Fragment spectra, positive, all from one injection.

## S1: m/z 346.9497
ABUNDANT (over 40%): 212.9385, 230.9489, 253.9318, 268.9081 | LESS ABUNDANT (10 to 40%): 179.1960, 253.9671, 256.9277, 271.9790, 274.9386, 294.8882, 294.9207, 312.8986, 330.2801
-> Likely inorganic or metal-containing ion. tR 15.6 min. Energy setting: 35.

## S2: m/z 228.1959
ABUNDANT (over 40%): 95.0860 [C7H11+], 141.0006, 170.0271 | LESS ABUNDANT (10 to 40%): 67.0549 [C5H7+], 69.0705 [C5H9+], 71.0498 [C4H7O+], 81.0706 [C6H9+], 83.0863 [C6H11+], 95.0497 [C6H7O+], 97.1015 [C7H13+], 105.0450, 109.1015 [C8H13+], 175.1482 [C13H19+], 193.1588 [C13H21O+], 228.1958 [precursor] | LOW ABUNDANCE (up to 10%): 55.0550 [C4H7+], 70.0658 [C4H8N+], 93.0704 [C7H9+], 128.9534, 133.1014 [C10H13+], 179.0236, 211.1692 [C13H23O2+]
-> Ion formula C13H26NO2+; adduct and structure open. tR 15.3 min. Energy setting: 35.

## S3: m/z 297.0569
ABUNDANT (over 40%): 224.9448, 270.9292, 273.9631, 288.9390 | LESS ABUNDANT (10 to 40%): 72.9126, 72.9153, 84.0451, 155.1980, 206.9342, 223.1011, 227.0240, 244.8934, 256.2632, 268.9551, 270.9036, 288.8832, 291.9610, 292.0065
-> Likely inorganic or metal-containing ion. tR 15.6 min. Energy setting: 35.

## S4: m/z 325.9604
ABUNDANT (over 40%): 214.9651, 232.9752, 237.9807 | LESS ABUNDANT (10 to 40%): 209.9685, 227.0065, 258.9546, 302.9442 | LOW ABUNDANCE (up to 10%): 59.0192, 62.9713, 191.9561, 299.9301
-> Likely inorganic or metal-containing ion. tR 16.7 min. Energy setting: 35.

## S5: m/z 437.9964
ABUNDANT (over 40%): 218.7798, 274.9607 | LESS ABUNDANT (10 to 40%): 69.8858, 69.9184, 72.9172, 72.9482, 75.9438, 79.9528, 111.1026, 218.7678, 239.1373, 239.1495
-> Likely inorganic or metal-containing ion. tR 14.7 min. Energy setting: 35.

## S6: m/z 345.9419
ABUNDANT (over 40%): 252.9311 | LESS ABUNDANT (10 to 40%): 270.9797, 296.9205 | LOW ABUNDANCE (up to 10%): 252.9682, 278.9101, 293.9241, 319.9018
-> Likely inorganic or metal-containing ion. tR 15.3 min. Energy setting: 35.

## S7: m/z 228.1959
ABUNDANT (over 40%): 95.0861 [C7H11+], 141.0006, 170.0272 | LESS ABUNDANT (10 to 40%): 67.0549 [C5H7+], 71.0499 [C4H7O+], 81.0706 [C6H9+], 83.0862 [C6H11+], 95.0497 [C6H7O+], 97.1016 [C7H13+], 105.0452, 109.1016 [C8H13+], 175.1482 [C13H19+], 193.1591 [C13H21O+], 228.1959 [precursor] | LOW ABUNDANCE (up to 10%): 55.0550 [C4H7+], 69.0707 [C5H9+], 119.0859 [C9H11+], 128.9536, 133.1016 [C10H13+], 172.0429, 205.0851, 211.1694 [C13H23O2+]
-> Ion formula C13H26NO2+; adduct and structure open. tR 16.8 min. Energy setting: 35.

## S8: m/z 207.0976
ABUNDANT (over 40%): 82.0658 [C5H8N+], 128.0708 [C6H10NO2+] | LESS ABUNDANT (10 to 40%): 74.0243 [C2H4NO2+], 100.0761 [C5H10NO+], 143.0302, 144.0655 [C6H10NO3+], 145.0973 [C6H13N2O2+], 163.1076 [C6H15N2O3+], 198.9711, 207.0972 [precursor] | LOW ABUNDANCE (up to 10%): 55.0549 [C4H7+], 56.0503 [C3H6N+], 62.9824, 70.0627, 72.9150, 73.0125, 84.0813 [C5H10N+], 146.0813 [C6H12NO3+], 147.1164, 149.9288
-> Likely formula C7H14N2O5 ([M+H]+, ion C7H15N2O5+). tR 16.7 min. Energy setting: 35.
Possible structures for C7H14N2O5 [M+H]+ (probability): 2,6-diamino-3-hydroxyheptanedioic acid, NC(CCC(O)C(N)C(=O)O)C(=O)O 10%; 2-amino-6-(hydroxyamino)heptanedioic acid, NC(CCCC(NO)C(=O)O)C(=O)O 10%; 2,6-diamino-7-hydroperoxy-7-oxoheptanoic acid, NC(CCCC(N)C(=O)OO)C(=O)O 8%; not listed 72%

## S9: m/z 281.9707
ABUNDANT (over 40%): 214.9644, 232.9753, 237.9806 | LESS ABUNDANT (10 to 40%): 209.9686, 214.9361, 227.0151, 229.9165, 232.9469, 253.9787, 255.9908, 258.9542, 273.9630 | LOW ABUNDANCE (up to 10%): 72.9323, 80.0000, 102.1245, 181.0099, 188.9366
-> Likely inorganic or metal-containing ion. tR 16.2 min. Energy setting: 35.

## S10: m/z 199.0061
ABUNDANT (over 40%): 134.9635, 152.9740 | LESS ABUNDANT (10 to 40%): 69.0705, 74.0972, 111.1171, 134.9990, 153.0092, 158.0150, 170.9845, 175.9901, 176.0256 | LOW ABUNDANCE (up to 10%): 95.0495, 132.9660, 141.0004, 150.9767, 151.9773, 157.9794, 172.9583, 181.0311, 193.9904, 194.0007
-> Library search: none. No confident formula. By mass alone: 95.0495 C6H7O+. The spectrum may be mixed. tR 14.7 min. Energy setting: 35.

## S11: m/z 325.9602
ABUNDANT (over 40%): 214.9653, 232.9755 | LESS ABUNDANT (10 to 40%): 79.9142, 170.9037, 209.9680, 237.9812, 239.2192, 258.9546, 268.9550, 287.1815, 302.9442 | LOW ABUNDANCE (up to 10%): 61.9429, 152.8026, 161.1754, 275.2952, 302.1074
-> Likely inorganic or metal-containing ion. tR 15.2 min. Energy setting: 35.

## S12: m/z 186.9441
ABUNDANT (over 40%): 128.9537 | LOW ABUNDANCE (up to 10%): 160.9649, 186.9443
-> Likely inorganic or metal-containing ion. tR 15.2 min. Energy setting: 35.

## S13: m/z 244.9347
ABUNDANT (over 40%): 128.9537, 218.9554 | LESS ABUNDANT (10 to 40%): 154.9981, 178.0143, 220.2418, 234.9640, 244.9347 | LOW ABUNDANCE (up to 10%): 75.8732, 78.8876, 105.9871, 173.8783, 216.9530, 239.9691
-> Likely inorganic or metal-containing ion. The spectrum may be mixed. tR 14.5 min. Energy setting: 35.

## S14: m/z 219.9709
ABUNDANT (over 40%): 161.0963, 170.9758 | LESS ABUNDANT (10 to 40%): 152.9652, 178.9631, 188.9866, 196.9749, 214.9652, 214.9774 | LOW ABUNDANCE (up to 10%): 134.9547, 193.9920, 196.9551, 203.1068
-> Likely inorganic or metal-containing ion. The spectrum may be mixed. tR 16.8 min. Energy setting: 35.

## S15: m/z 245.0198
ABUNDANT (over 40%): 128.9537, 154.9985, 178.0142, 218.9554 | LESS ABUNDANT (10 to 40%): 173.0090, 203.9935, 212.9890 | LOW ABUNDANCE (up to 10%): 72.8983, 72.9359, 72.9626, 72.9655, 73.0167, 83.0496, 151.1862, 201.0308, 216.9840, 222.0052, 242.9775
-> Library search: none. No confident formula. By mass alone: 83.0496 C5H7O+. tR 16.5 min. Energy setting: 35.

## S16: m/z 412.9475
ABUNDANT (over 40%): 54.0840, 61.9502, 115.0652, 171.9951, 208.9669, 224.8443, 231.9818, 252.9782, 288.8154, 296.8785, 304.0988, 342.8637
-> Likely inorganic or metal-containing ion. tR 14.6 min. Energy setting: 35.

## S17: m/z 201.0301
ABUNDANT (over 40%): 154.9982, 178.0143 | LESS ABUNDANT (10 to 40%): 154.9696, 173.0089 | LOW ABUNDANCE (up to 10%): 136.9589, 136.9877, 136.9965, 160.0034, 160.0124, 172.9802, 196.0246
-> Likely magnesium adduct ion: MgC6H11NO3S+. tR 15.8 min. Energy setting: 35.

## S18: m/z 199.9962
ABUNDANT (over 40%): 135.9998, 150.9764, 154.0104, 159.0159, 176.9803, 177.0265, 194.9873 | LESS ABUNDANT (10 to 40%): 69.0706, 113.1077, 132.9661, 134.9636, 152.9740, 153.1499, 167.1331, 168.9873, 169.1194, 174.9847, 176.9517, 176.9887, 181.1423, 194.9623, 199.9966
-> Likely inorganic or metal-containing ion. The spectrum may be mixed. tR 14.5 min. Energy setting: 35.

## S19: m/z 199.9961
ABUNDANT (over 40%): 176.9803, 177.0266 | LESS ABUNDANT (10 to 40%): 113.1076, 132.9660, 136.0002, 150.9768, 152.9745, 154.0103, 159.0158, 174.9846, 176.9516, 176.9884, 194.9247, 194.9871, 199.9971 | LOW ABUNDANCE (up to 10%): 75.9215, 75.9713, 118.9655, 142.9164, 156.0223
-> Likely inorganic or metal-containing ion. tR 15.1 min. Energy setting: 35.

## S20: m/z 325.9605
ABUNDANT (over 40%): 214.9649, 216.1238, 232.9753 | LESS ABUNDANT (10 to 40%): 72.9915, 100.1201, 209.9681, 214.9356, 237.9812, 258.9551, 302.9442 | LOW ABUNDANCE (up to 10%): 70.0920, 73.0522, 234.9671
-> Likely inorganic or metal-containing ion. tR 16.2 min. Energy setting: 35.

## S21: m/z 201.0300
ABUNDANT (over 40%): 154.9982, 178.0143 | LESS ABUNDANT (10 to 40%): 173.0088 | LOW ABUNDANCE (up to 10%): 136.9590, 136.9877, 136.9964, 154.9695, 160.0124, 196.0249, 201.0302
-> Likely magnesium adduct ion: MgC6H11NO3S+. tR 16.6 min. Energy setting: 35.

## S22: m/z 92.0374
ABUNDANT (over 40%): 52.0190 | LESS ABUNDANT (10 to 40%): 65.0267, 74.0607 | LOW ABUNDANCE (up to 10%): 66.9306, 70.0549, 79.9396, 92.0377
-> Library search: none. No confident formula. Mass differences fit HCN to 65.0267. tR 16.1 min. Energy setting: 35.

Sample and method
Instrument: Q Exactive
Preparation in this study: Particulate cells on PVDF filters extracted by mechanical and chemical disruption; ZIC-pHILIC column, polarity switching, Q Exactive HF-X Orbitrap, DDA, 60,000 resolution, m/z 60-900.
Sample: material: standard mix of compounds in water; run type: standard; method: HILIC positive mode DDA; sample source: Standards; chromatography: HILIC; SeQuant ZIC- pHILIC (150 x 2.1mm,5um)
Title: Homarine catabolism: Isotope-tracing metabolomics experiments for cruise RC104
